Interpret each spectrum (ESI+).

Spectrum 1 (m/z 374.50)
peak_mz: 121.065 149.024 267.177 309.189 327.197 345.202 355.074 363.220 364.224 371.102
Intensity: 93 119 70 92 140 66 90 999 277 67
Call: Reads as siloxane background ion. This scan alone may not settle the call. Eluted at 664 s.

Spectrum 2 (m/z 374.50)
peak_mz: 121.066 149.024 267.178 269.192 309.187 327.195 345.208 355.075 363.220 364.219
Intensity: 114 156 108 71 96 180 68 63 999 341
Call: Reads as siloxane background ion. This scan alone may not settle the call. Eluted at 665 s.

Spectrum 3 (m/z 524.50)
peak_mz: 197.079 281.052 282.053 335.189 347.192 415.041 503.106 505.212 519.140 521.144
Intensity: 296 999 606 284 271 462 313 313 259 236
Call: Reads as siloxane background ion. This scan alone may not settle the call. Eluted at 665 s.

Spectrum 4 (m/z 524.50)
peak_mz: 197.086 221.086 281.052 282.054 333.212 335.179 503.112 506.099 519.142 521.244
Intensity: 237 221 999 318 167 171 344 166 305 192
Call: Reads as siloxane background ion. This scan alone may not settle the call. Eluted at 666 s.

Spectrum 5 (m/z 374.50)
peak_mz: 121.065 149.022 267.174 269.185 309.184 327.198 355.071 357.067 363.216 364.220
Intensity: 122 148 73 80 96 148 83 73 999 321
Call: Reads as siloxane background ion. This scan alone may not settle the call. Eluted at 666 s.

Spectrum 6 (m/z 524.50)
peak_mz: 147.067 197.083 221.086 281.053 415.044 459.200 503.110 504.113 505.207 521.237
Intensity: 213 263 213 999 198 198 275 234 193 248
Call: Reads as siloxane background ion. This scan alone may not settle the call. Eluted at 666 s.

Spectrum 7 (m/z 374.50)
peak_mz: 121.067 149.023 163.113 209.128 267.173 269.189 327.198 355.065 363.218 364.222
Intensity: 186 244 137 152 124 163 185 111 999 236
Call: Reads as siloxane background ion. This scan alone may not settle the call. Eluted at 667 s.

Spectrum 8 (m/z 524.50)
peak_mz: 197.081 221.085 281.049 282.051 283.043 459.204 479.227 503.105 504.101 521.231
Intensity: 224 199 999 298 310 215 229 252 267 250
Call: Reads as siloxane background ion. This scan alone may not settle the call. Eluted at 667 s.

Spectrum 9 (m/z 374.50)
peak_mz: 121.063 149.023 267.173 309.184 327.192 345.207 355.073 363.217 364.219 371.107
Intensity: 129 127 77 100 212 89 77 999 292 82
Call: Reads as siloxane background ion. This scan alone may not settle the call. Eluted at 667 s.

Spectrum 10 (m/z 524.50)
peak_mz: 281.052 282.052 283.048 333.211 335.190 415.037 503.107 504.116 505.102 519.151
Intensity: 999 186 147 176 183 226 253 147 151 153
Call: Reads as siloxane background ion. This scan alone may not settle the call. Eluted at 668 s.

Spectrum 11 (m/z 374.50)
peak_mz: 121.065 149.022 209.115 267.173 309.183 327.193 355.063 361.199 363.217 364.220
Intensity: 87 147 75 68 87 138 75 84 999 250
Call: Reads as siloxane background ion. This scan alone may not settle the call. Eluted at 668 s.

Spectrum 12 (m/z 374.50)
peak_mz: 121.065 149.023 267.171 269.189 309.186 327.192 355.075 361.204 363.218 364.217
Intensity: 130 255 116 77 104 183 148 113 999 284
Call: Reads as siloxane background ion. This scan alone may not settle the call. Eluted at 669 s.

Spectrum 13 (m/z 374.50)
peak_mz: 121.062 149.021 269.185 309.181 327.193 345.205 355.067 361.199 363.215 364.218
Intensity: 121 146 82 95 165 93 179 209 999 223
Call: Reads as siloxane background ion. This scan alone may not settle the call. Eluted at 670 s.

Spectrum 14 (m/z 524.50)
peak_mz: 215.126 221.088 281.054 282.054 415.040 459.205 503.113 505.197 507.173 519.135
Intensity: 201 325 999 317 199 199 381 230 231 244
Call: Reads as siloxane background ion. This scan alone may not settle the call. Eluted at 670 s.

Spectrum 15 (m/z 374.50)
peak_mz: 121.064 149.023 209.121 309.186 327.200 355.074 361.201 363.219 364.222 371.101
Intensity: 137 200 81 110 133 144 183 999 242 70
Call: Reads as siloxane background ion. This scan alone may not settle the call. Eluted at 670 s.

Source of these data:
Source: Homo sapiens
Acquired on: TripleTOF 5600+
Method: SWATH positive mode
Clinical group: NASH with hepatocellular carcinoma
Material: serum
Dataset: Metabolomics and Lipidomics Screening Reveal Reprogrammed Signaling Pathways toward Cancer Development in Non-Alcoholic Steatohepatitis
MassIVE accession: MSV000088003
